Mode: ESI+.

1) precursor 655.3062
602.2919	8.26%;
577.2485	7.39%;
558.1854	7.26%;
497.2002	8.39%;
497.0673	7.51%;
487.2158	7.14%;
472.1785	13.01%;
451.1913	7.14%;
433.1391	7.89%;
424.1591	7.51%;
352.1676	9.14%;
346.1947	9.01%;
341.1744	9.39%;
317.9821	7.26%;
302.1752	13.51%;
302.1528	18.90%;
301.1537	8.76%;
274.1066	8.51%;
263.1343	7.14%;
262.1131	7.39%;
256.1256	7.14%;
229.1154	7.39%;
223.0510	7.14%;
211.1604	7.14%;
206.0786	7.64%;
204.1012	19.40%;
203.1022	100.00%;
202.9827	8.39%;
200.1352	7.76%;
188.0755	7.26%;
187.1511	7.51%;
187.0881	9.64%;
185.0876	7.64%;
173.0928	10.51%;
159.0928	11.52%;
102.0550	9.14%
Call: Low-mass fragments fit 102.0550 C4H8NO2+. Retention 4.0 min.

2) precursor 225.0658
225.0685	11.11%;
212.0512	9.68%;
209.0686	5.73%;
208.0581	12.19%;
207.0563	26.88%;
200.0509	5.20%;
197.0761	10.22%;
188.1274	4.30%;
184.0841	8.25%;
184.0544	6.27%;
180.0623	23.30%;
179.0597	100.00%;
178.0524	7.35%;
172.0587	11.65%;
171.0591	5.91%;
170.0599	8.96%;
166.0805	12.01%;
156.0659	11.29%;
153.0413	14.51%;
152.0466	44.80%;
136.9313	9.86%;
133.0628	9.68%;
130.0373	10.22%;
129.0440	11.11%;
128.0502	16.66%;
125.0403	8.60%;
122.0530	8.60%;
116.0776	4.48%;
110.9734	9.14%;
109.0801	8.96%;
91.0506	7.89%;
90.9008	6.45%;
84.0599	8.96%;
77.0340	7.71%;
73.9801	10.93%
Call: Tentatively phenazine-1-carboxylic acid, O=C(O)c1cccc2nc3ccccc3nc12 (C13H8N2O2, [M+H]+). Retention 4.5 min.

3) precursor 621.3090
621.3026	33.20% <C33H51O7P2+ precursor>;
619.6017	20.48%;
565.2454	32.30% <C29H43O7P2+>;
510.1870	25.63%;
509.1858	58.50% <C25H35O7P2+>;
453.1219	38.01% <C21H27O7P2+>;
433.1560	17.90% <C19H31O7P2+>;
428.9052	10.52%;
397.0603	21.03% <C17H19O7P2+>;
377.0938	14.58%;
367.0456	11.62% <C16H17O6P2+>;
366.1474	10.88%;
353.1920	10.88%;
337.1818	11.81%;
335.1805	18.82% <C26H23+>;
321.0309	12.18%;
317.1605	11.81%;
297.1211	10.52%;
284.8133	11.62%;
279.1135	23.44%;
272.2099	11.25%;
271.2054	10.33% <C19H27O+>;
243.1717	11.81% <C17H23O+>;
241.0614	19.92% <C11H14O4P+>;
238.9865	10.33%;
226.9902	11.07%;
223.0524	100.00%;
221.0754	12.55%;
215.1386	21.58%;
184.9942	12.18%;
159.0768	12.36%;
147.1164	24.90% <C11H15+>;
143.0842	19.01% <C11H11+>;
121.0974	16.24%;
109.1030	11.99%;
87.0997	10.88%
Call: C33H51O7P2+; most likely C33H50O7P2 as [M+H]+. No structure assigned. This scan alone may not settle the call. (p = 0.92). Retention 9.7 min.
Ranked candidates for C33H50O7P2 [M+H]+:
- CC(C)(C)c1ccc(OP2OCC3(CO2)COP(=O)(Oc2ccc(C(C)(C)C)cc2C(C)(C)C)OC3)c(C(C)(C)C)c1 (0.40)
- not listed (0.60)

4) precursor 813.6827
811.5985	10.00%;
810.5914	27.15%;
809.5797	4.79%;
751.5187	7.21%;
750.5094	4.50%;
678.3703	4.21%;
675.6041	3.79%;
673.6159	6.50%;
672.6277	6.64% <C44H82NO3+>;
657.6200	3.79%;
628.5311	6.07%;
627.5354	9.93%;
626.5201	6.00%;
625.5255	4.71%;
606.5591	5.71% <C35H77NO4P+>;
605.5471	8.22%;
570.5446	3.93%;
526.3290	4.07%;
360.0682	4.57%;
309.2281	4.36%;
291.2164	7.79%;
279.0826	4.50%;
274.1872	5.22%;
267.2654	5.14% <C18H35O+>;
209.0057	4.57%;
207.9998	13.71% <C5H7NO6P+>;
200.1271	4.71% <C10H18NO3+>;
185.0772	11.79%;
184.0719	100.00%;
146.9823	13.00% <C4H4O4P+>;
125.0020	4.57%;
123.0457	5.07%;
117.0958	4.64%;
111.1119	4.36%;
86.0934	7.29%;
60.0663	4.28%
Call: C47H94N2O6P+; most likely C47H93N2O6P as [M+H]+. No structure assigned. (p = 0.85). Retention 10.1 min.

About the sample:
Organism listed for the study: Homo sapiens
Instrument: maXis
Preparation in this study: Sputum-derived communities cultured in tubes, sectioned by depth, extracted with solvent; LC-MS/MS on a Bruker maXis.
Run details: material: sputum culture section
Project: 3D WinCF Tubes
